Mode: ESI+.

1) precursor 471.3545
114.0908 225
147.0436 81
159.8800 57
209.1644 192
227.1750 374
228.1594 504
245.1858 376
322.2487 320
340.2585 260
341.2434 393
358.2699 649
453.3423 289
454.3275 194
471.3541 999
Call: [M+H]+ of C24H46N4O5, probably NCCCCCC(=O)NCCCCCC(=O)NCCCCCC(=O)NCCCCCC(=O)O. Likely class: Fatty Acyls. (p = 0.76). Eluted at 477 s.
Peaks:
m/z 471.3541 precursor
m/z 454.3275 C24H44N3O5+ loss of NH3
m/z 453.3423 C24H45N4O4+ loss of H2O
m/z 341.2434 C18H33N2O4+ (*CCCCCC(=O)NCCCCCC(=O)NCCCCCC(=O)O)
m/z 340.2585 C18H34N3O3+ (*C(=O)CCCCCNC(=O)CCCCCNC(=O)CCCCCN)
m/z 322.2487 C18H32N3O2+ loss of C6H15NO3
m/z 245.1858 C12H25N2O3+ (*NCCCCCC(=O)NCCCCCC(=O)O)
m/z 228.1594 C12H22NO3+ (*CCCCCC(=O)NCCCCCC(=O)O)
m/z 227.1750 C12H23N2O2+ (*C(=O)CCCCCNC(=O)CCCCCN)
m/z 209.1644 C12H21N2O+
m/z 147.0436 C9H7O2+
m/z 114.0908 C6H12NO+ (*C(=O)CCCCCN)
Structure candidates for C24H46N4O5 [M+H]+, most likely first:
NCCCCCC(=O)NCCCCCC(=O)NCCCCCC(=O)NCCCCCC(=O)O 0.76
other 0.24

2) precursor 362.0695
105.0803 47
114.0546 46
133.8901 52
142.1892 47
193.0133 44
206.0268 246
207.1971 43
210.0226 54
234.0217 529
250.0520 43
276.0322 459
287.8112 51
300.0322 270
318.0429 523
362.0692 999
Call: Ranked ion formulas (unconfirmed): C17H16NO6S+ 0.61. Top candidate: [M+H]+ of C17H15NO6S. If C17H16NO6S+: fragment formulas: 318.0429 C15H12NO5S+, 300.0322 C15H10NO4S+, 276.0322 C13H10NO4S+, 250.0520 C12H12NO3S+, 234.0217 C11H8NO3S+, 206.0268 C10H8NO2S+, 193.0133 C9H5O5+, 114.0546 C5H8NO2+. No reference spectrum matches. Eluted at 493 s.

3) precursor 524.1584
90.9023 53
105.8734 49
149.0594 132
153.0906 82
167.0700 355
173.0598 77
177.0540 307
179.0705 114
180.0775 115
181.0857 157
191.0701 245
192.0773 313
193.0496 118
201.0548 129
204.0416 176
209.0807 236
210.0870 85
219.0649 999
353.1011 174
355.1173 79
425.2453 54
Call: Best ion formula, uncertain: C24H30NO10S+. (p = 0.78). Eluted at 497 s.
Peaks:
m/z 355.1173 C20H19O6+ loss of C4H11NO4S
m/z 353.1011 C20H17O6+ loss of C4H13NO4S
m/z 219.0649 C12H11O4+
m/z 209.0807 C11H13O4+
m/z 204.0416 C11H8O4+•
m/z 201.0548 C12H9O3+
m/z 193.0496 C10H9O4+
m/z 192.0773 C11H12O3+•
m/z 191.0701 C11H11O3+
m/z 181.0857 C10H13O3+
m/z 180.0775 C10H12O3+•
m/z 179.0705 C10H11O3+
m/z 177.0540 C10H9O3+
m/z 173.0598 C11H9O2+
m/z 167.0700 C9H11O3+
m/z 153.0906 C9H13O2+
m/z 149.0594 C9H9O2+

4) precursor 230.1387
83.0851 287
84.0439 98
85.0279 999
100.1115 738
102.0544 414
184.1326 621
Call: Tentatively 2-(cyclohexylamino)pentanedioic acid, O=C(O)CCC(NC1CCCCC1)C(=O)O (C11H19NO4, [M+H]+). (p = 0.60). Eluted at 500 s.
Peaks:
m/z 184.1326 C10H18NO2+ loss of CH2O2
m/z 102.0544 C4H8NO2+ loss of C7H12O2
m/z 100.1115 C6H14N+ loss of C5H6O4
m/z 85.0279 C4H5O2+ loss of C7H15NO2
m/z 84.0439 C4H6NO+ loss of C7H14O3
m/z 83.0851 C6H11+ loss of C5H9NO4
Structure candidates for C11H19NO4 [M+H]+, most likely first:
2-(cyclohexylamino)pentanedioic acid, O=C(O)CCC(NC1CCCCC1)C(=O)O 0.60
other 0.40

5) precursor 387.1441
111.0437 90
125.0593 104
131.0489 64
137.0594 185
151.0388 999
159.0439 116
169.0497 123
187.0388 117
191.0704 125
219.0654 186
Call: Likely formula C21H22O7 ([M+H]+, ion C21H23O7+). (p = 0.74). Eluted at 517 s.
Peaks:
m/z 219.0654 C12H11O4+ loss of C9H12O3
m/z 191.0704 C11H11O3+ loss of C10H12O4
m/z 187.0388 C11H7O3+
m/z 169.0497 C8H9O4+
m/z 159.0439 C10H7O2+
m/z 151.0388 C8H7O3+
m/z 137.0594 C8H9O2+
m/z 131.0489 C9H7O+
m/z 125.0593 C7H9O2+
m/z 111.0437 C6H7O2+

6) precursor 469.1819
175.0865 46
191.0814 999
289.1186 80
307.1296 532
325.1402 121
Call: Best ion formula, uncertain: C21H29N2O10+. (p = 0.85). Eluted at 520 s.
Peaks:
m/z 191.0814 C10H11N2O2+
m/z 175.0865 C10H11N2O+

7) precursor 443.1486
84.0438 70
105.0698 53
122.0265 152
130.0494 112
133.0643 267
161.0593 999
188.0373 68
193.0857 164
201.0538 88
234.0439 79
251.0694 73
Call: Likely formula C19H26N2O8S ([M+H]+, ion C19H27N2O8S+). (p = 0.86). Eluted at 529 s.
Peaks:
m/z 193.0857 C11H13O3+
m/z 188.0373 C7H10NO3S+
m/z 161.0593 C10H9O2+
m/z 133.0643 C9H9O+
m/z 130.0494 C5H8NO3+
m/z 122.0265 C3H8NO2S+
m/z 105.0698 C8H9+
m/z 84.0438 C4H6NO+
Structure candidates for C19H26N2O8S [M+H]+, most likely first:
N-gamma-glutamyl-S-sinapyl-cysteine, COc1cc(C=CCSCC(NC(=O)CCC(N)C(=O)O)C(=O)O)cc(OC)c1O 0.27
other 0.73

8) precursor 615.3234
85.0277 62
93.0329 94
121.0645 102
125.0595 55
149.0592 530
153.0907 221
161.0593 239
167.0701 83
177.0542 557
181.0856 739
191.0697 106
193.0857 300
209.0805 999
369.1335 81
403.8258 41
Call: Low-mass fragments fit 167.0701 C9H11O3+, 153.0907 C9H13O2+, 125.0595 C7H9O2+, 121.0645 C8H9O+, 93.0329 C6H5O+, 85.0277 C4H5O2+. Ranked ion formulas (unconfirmed): C38H48O5P+ 0.46; C28H47N4O11+ 0.24. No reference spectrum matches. Eluted at 531 s.

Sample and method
Organism or sample type: Sorghum bicolor
Acquired on: Orbitrap Fusion
Study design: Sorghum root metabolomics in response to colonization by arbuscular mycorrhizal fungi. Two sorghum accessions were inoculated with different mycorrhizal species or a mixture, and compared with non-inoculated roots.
Strain: accession PI29
Method: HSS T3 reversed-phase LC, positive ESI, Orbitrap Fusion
Material: root
Dataset: Sorghum Root Metabolomics
Accession: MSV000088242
